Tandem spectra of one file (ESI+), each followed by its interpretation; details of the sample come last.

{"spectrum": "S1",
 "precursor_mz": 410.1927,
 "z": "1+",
 "msms": [[81.0697, 187, "C6H9+"], [93.0697, 153, "C7H9+"], [95.0853, 210, "C7H11+"], [105.0697, 175, "C8H9+"], [107.0853, 205, "C8H11+"], [109.1009, 160, "C8H13+"], [119.0853, 209, "C9H11+"], [121.1009, 146], [133.1010, 153, "C10H13+"], [145.1008, 165, "C11H13+"], [147.1165, 215, "C11H15+"], [159.1164, 176, "C12H15+"], [351.2672, 348], [410.1926, 999, "C22H29NNaO5+ (precursor)"]]}
Interpretation: C22H29NNaO5+; most likely C22H29NO5 as [M+Na]+. No structure assigned. This ion alone may not settle the call. RT = 5.7 min

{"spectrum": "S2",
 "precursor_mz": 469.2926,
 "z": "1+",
 "msms": [[55.0545, 91, "C4H7+"], [85.0646, 759, "C5H9O+"], [99.0803, 88, "C6H11O+"], [109.1010, 68, "C8H13+"], [113.0595, 68, "C6H9O2+"], [151.0750, 73, "C9H11O2+"], [173.0956, 90, "C12H13O+"], [203.1062, 105, "C13H15O2+"], [265.1580, 109, "C19H21O+"], [267.1744, 71, "C19H23O+"], [297.1840, 93, "C20H25O2+ (C9H16O3 lost)"], [298.1917, 221, "C20H26O2+•"], [451.2903, 68], [469.2948, 999, "C29H41O5+ (precursor)"]]}
Interpretation: Ion formula probably C29H41O5+. This ion alone may not settle the call. RT = 5.7 min

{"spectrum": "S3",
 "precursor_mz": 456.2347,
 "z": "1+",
 "msms": [[81.0697, 40, "C6H9+"], [95.0853, 35, "C7H11+"], [99.0802, 32, "C6H11O+"], [109.1010, 31, "C8H13+"], [123.1165, 29, "C9H15+"], [142.0472, 91, "C4H9NNaO3+"], [173.0957, 32, "C12H13O+"], [210.0368, 46, "C7H9NNaO5+"], [311.1978, 77, "C19H28NaO2+ (C5H7NO4 lost)"], [337.1765, 40, "C20H26NaO3+ (C4H9NO3 lost)"], [412.2083, 34, "C22H31NNaO5+ (C2H4O lost)"], [438.2230, 119, "C24H33NNaO5+ (H2O lost)"], [439.2827, 31], [456.2341, 999, "C24H35NNaO6+ (precursor)"]]}
Interpretation: C24H35NNaO6+; most likely C24H35NO6 as [M+Na]+. No structure assigned. RT = 5.7 min

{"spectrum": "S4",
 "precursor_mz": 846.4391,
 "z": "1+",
 "msms": [[119.0853, 999, "C9H11+"], [120.0886, 57], [135.0802, 290, "C9H11O+"], [281.1376, 60, "C15H21O5+"], [415.2104, 216, "C24H31O6+"], [416.2140, 42]]}
Interpretation: [2M+NH4]+ of C24H30O6; a weak lead is Dimethyldibenzylidene sorbitol, Cc1ccc(C2OC3COC(c4ccc(C)c(C)c4)OC3C(C(O)CO)O2)cc1C or something close to it. This ion alone may not settle the call. RT = 5.8 min

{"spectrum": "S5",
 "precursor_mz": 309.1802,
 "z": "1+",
 "msms": [[81.0697, 16, "C6H9+"], [86.0962, 38, "C5H12N+"], [150.0909, 24, "C9H12NO+ (C7H13NO3 lost)"], [168.1014, 41, "C9H14NO2+ (C7H11NO2 lost)"], [178.0858, 19, "C10H12NO2+ (C6H13NO2 lost)"], [196.0964, 16, "C10H14NO3+ (C6H11NO lost)"], [212.9714, 42], [226.9506, 34], [230.9819, 56], [235.1073, 32, "C12H15N2O3+ (C4H10O lost)"], [273.1591, 135, "C16H21N2O2+ (2 H2O lost)"], [291.1690, 169, "C16H23N2O3+ (H2O lost)"], [291.1951, 18], [309.1800, 999, "C16H25N2O4+ (precursor)"]]}
Interpretation: Ion formula probably C16H25N2O4+. RT = 5.8 min

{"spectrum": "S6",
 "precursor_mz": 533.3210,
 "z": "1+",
 "msms": [[86.0962, 266, "C5H12N+"], [123.0437, 221, "C7H7O2+"], [154.0495, 398, "C7H8NO3+"], [168.1016, 266, "C9H14NO2+"], [198.1122, 268, "C10H16NO3+"], [204.1015, 210, "C12H14NO2+"], [210.1121, 240, "C11H16NO3+"], [236.1276, 402, "C13H18NO3+"], [238.1797, 157, "C14H24NO2+"], [254.1382, 194, "C13H20NO4+"], [288.1223, 183, "C16H18NO4+"], [304.1900, 659, "C18H26NO3+"], [401.2059, 467, "C22H29N2O5+ (C7H16O2 lost)"], [533.3209, 999, "C29H45N2O7+ (precursor)"]]}
Interpretation: C29H45N2O7+; most likely C29H44N2O7 as [M+H]+. No structure assigned. This ion alone may not settle the call. RT = 5.8 min

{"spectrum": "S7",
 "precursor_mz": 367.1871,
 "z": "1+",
 "msms": [[71.0854, 36, "C5H11+"], [81.0697, 38, "C6H9+"], [95.0854, 32, "C7H11+"], [99.0803, 34, "C6H11O+"], [109.1010, 37, "C8H13+"], [125.0958, 36, "C8H13O+"], [163.0361, 180, "C7H8NaO3+"], [176.1064, 43], [198.1120, 89], [199.1154, 92], [227.1402, 223, "C14H20NaO+ (C7H8O3 lost)"], [293.2104, 80], [325.1401, 53, "C18H22NaO4+ (C3H6 lost)"], [367.1870, 999, "C21H28NaO4+ (precursor)"]]}
Interpretation: Ion formula probably C21H28NaO4+. RT = 5.7 min

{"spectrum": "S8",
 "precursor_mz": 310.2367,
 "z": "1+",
 "msms": [[67.0542, 357, "C5H7+"], [81.0697, 537, "C6H9+"], [91.0540, 374, "C7H7+"], [93.0697, 520, "C7H9+"], [95.0853, 445, "C7H11+"], [105.0697, 590, "C8H9+"], [119.0853, 595, "C9H11+ (C9H21NO3 lost)"], [121.1009, 600], [133.1009, 970, "C10H13+ (C8H19NO3 lost)"], [147.1165, 463, "C11H15+ (C7H17NO3 lost)"], [161.1322, 700, "C12H17+ (C6H15NO3 lost)"], [212.9714, 881], [226.9506, 704], [230.9819, 999]]}
Interpretation: C18H32NO3+; most likely C18H28O3 as [M+NH4]+. No structure assigned. RT = 5.7 min

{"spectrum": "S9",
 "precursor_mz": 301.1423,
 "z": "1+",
 "msms": [[79.0540, 141, "C6H7+"], [81.0697, 93, "C6H9+"], [93.0696, 100, "C7H9+"], [133.1009, 82, "C10H13+ (C8H8O4 lost)"], [171.0283, 163], [177.0906, 101, "C11H13O2+ (C7H8O2 lost)"], [179.0334, 285, "C9H7O4+ (C9H14 lost)"], [197.0440, 999], [229.1581, 99, "C16H21O+ (C2O3 lost)"], [245.0801, 128, "C14H13O4+ (C4H8 lost)"], [246.0880, 696, "C14H14O4+•"], [257.1530, 352, "C17H21O2+ (CO2 lost)"], [264.0984, 241], [301.1430, 284, "C18H21O4+ (precursor)"]]}
Interpretation: Ion formula probably C18H21O4+. RT = 5.6 min

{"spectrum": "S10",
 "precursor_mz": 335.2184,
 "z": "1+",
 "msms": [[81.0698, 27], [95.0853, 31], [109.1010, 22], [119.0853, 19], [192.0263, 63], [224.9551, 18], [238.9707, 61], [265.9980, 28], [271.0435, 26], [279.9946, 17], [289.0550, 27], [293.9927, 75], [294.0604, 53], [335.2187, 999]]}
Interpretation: C18H32NaO4+; most likely C18H32O4 as [M+Na]+. No structure assigned. RT = 5.7 min

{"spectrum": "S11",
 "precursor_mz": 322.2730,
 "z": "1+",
 "msms": [[62.0601, 999, "C2H8NO+"], [67.0542, 70, "C5H7+"], [81.0697, 103, "C6H9+"], [93.0697, 64, "C7H9+"], [95.0853, 111, "C7H11+"], [107.0852, 60, "C8H11+"], [109.1010, 64, "C8H13+"], [121.1009, 66], [135.1166, 64, "C10H15+ (C10H21NO2 lost)"], [243.2102, 59, "C18H27+ (C2H9NO2 lost)"], [261.2206, 77, "C18H29O+ (C2H7NO lost)"], [322.2732, 289, "C20H36NO2+ (precursor)"]]}
Interpretation: A weak lead: NAE 18:3, C20H35NO2, [M+H]+. RT = 5.7 min

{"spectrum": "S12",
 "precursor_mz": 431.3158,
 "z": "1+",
 "msms": [[85.0646, 518, "C5H9O+"], [113.0594, 583, "C6H9O2+"], [119.0852, 222, "C9H11+"], [214.1069, 369], [215.1789, 315, "C16H23+"], [253.1944, 999, "C19H25+ (C8H18O4 lost)"], [269.1894, 230, "C19H25O+ (C8H18O3 lost)"], [271.2049, 380, "C19H27O+ (C8H16O3 lost)"], [283.2412, 188, "C21H31+ (C6H12O4 lost)"], [395.2934, 441, "C27H39O2+ (2 H2O lost)"], [412.2840, 242], [413.3037, 964, "C27H41O3+ (H2O lost)"], [414.3073, 173], [431.3141, 876, "C27H43O4+ (precursor)"]]}
Interpretation: C27H43O4+; most likely C27H42O4 as [M+H]+. No structure assigned. Likely class: Steroids and steroid derivatives. RT = 5.7 min

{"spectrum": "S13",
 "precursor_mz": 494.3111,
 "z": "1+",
 "msms": [[135.0801, 422, "C9H11O+"], [173.0957, 132, "C12H13O+"], [209.1167, 999, "C12H17O3+"], [210.1201, 76]]}
Interpretation: Likely CCCCOCCOCC(O)COc1ccc(C(C)(C)c2ccc(OCC(O)CO)cc2)cc1 (C27H40O7, [M+NH4]+). Likely class: Benzene and substituted derivatives. RT = 5.6 min.
Ranked candidates for C27H40O7 [M+NH4]+: 78% CCCCOCCOCC(O)COc1ccc(C(C)(C)c2ccc(OCC(O)CO)cc2)cc1 | 22% other

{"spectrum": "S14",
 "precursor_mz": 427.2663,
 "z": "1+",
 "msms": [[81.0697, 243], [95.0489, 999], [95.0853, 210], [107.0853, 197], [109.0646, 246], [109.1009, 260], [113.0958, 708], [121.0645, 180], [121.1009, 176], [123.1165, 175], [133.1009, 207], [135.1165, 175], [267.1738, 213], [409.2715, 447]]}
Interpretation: Small ions: 135.1165 C10H15+, 133.1009 C10H13+, 123.1165 C9H15+, 121.0645 C8H9O+, 113.0958 C7H13O+, 109.1009 C8H13+, 109.0646 C7H9O+, 107.0853 C8H11+, 95.0853 C7H11+, 95.0489 C6H7O+, 81.0697 C6H9+. Formula: undetermined. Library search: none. RT = 5.6 min

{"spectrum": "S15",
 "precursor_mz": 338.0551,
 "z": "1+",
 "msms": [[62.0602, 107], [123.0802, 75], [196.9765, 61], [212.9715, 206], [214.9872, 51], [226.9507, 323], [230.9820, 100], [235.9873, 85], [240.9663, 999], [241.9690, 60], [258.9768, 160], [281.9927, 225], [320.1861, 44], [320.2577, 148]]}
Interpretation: Likely inorganic or metal-containing ion. RT = 5.8 min

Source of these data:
Organism or sample type: Alternaria
Mass spectrometer: Q Exactive
Study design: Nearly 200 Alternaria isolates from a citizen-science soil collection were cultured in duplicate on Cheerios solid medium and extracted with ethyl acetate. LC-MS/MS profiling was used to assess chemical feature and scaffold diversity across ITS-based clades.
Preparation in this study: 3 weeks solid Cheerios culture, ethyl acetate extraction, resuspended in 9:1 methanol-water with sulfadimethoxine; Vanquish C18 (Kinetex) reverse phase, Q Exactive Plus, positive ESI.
Sample metadata: extract: ethyl acetate; method: C18 reverse phase, positive ESI, Q Exactive; time: 3 weeks; material: fungal culture extract
Data set: Chemical and Genetic Fungal Diversity
Tags: LCMS, ALTERNARIA
Accession: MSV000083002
